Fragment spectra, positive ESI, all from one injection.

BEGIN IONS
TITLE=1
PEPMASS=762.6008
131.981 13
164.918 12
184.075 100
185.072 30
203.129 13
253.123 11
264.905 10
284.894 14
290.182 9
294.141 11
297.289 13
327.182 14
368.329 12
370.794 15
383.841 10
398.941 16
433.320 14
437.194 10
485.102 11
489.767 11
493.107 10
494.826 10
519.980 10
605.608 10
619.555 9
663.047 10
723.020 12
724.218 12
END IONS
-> Ion C42H85NO8P+, likely [M+H]+ of C42H84NO8P; structure open. tR 7.1 min.

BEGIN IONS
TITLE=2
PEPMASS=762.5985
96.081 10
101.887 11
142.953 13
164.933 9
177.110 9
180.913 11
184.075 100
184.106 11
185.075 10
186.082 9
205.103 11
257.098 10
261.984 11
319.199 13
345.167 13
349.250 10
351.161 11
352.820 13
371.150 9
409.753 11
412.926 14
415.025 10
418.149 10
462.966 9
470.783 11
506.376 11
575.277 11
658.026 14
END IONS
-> Likely the lipid PC 34:0 (C42H84NO8P, [M+H]+). tR 7.4 min.

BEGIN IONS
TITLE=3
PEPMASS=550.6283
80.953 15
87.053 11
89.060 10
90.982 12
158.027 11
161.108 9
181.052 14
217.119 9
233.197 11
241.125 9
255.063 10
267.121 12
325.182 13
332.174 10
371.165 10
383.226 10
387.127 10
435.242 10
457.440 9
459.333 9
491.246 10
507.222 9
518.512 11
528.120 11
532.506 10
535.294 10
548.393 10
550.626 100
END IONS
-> Tentative composition C38H80N+. Some main peaks are unassigned, so the spectrum may be mixed. tR 12.1 min.

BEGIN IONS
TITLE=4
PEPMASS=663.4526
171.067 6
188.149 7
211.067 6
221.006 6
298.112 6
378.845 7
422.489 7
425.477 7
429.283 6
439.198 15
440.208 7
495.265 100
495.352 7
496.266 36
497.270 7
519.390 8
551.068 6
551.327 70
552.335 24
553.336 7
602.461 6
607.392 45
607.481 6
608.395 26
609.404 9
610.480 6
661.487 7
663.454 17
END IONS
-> Likely Tris(2,4-di-tert-butylphenyl)phosphate, CC(C)(C)c1ccc(OP(=O)(Oc2ccc(C(C)(C)C)cc2C(C)(C)C)Oc2ccc(C(C)(C)C)cc2C(C)(C)C)c(C(C)(C)C)c1 (C42H63O4P, [M+H]+). Class: Organic phosphoric acids and derivatives. (p = 0.79). tR 10.5 min.
Candidates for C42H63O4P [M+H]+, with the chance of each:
Tris(2,4-di-tert-butylphenyl)phosphate, CC(C)(C)c1ccc(OP(=O)(Oc2ccc(C(C)(C)C)cc2C(C)(C)C)Oc2ccc(C(C)(C)C)cc2C(C)(C)C)c(C(C)(C)C)c1, p=0.79
something else, p=0.21
Peak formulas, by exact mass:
663.454: precursor
609.404: C38H58O4P+ loss of C4H6
607.392: C38H56O4P+ loss of C4H8
552.335: C34H49O4P+•
551.327: C34H48O4P+
495.265: C30H40O4P+

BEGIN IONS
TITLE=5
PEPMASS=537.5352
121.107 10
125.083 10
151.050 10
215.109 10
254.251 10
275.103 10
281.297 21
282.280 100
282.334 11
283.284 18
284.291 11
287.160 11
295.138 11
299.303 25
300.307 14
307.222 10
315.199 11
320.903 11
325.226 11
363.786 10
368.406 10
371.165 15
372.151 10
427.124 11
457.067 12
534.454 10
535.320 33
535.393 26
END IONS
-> Tentative composition C34H69N2O2+. tR 10.9 min.

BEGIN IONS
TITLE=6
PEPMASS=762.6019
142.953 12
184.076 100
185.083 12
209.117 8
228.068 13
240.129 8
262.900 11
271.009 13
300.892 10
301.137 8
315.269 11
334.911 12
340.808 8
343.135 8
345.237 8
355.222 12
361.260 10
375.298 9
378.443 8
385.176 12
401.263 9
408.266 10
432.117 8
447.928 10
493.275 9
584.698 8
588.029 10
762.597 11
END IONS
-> Likely the lipid PC 34:0 (C42H84NO8P, [M+H]+). (p = 0.75). tR 7.6 min.
Peak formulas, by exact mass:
762.597: precursor
408.266: C23H39NO3P+
385.176: C19H30O6P+
315.269: C22H35O+
209.117: C12H17O3+
185.083: C12H11NO+•
184.076: C12H10NO+
142.953: C4O4P+

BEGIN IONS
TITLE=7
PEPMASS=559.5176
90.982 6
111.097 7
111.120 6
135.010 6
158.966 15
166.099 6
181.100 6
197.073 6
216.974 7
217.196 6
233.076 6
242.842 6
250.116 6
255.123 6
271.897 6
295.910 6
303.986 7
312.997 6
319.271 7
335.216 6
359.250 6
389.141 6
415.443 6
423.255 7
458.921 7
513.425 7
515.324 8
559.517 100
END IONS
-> Tentative composition C34H68N2NaO2+. Another ion of the same compound would help confirm this. tR 11.0 min.

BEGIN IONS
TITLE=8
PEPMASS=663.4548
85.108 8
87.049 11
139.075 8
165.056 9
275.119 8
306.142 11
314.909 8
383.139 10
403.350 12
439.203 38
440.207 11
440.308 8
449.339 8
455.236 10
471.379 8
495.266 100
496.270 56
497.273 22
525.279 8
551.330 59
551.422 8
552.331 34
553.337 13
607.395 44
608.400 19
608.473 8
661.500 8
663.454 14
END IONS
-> Tentatively Tris(2,4-di-tert-butylphenyl)phosphate, CC(C)(C)c1ccc(OP(=O)(Oc2ccc(C(C)(C)C)cc2C(C)(C)C)Oc2ccc(C(C)(C)C)cc2C(C)(C)C)c(C(C)(C)C)c1 or a related isomer (C42H63O4P, [M+H]+). A better scan would help confirm this. (p = 0.55). tR 10.5 min.
Candidates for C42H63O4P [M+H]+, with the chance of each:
Tris(2,4-di-tert-butylphenyl)phosphate, CC(C)(C)c1ccc(OP(=O)(Oc2ccc(C(C)(C)C)cc2C(C)(C)C)Oc2ccc(C(C)(C)C)cc2C(C)(C)C)c(C(C)(C)C)c1, p=0.19
something else, p=0.81
Peak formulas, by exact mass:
663.454: precursor
551.330: C34H48O4P+
495.266: C30H40O4P+
455.236: C27H36O4P+
439.203: C26H32O4P+
383.139: C22H24O4P+

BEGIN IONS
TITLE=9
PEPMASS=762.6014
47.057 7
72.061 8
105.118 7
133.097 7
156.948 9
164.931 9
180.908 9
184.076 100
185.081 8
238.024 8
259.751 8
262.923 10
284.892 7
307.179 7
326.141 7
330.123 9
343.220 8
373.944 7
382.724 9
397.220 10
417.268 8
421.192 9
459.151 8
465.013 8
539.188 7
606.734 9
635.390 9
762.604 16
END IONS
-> Likely the lipid PC 34:0 (C42H84NO8P, [M+H]+). (p = 0.75). tR 7.8 min.
Peak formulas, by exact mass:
762.604: precursor
184.076: C12H10NO+

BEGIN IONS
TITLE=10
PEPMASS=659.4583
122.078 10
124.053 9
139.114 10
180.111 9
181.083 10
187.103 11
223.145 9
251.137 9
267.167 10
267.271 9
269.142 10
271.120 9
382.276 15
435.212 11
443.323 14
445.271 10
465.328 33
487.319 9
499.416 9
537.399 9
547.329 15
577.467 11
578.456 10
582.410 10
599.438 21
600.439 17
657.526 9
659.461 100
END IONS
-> Precursor loses C2H4O2 to 599.438. tR 9.9 min.

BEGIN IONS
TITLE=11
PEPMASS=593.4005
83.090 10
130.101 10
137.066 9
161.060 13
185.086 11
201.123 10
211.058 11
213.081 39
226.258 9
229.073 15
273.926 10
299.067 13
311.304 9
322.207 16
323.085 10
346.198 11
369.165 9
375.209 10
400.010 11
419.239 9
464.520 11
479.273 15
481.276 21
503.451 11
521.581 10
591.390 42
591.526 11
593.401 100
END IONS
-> Tentative composition C32H58NaO8+. A better scan would help confirm this. tR 10.3 min.

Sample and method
Organism: Mus musculus
MS platform: maXis
Run details: blank injection
Study design: Untargeted metabolomics of duodenum tissue from germ-free and specific-pathogen-free mice to see how the gut microbiota shapes the small-intestine metabolome, including bile acids. Several animals per group, with QC mixes and blanks.
Sample metadata: extract: methanol-water (7:3); method: C18 reverse phase, ESI positive, maXis impact HD; material: duodenum tissue
Data set: GF vs. SPF Mouse Duodenum
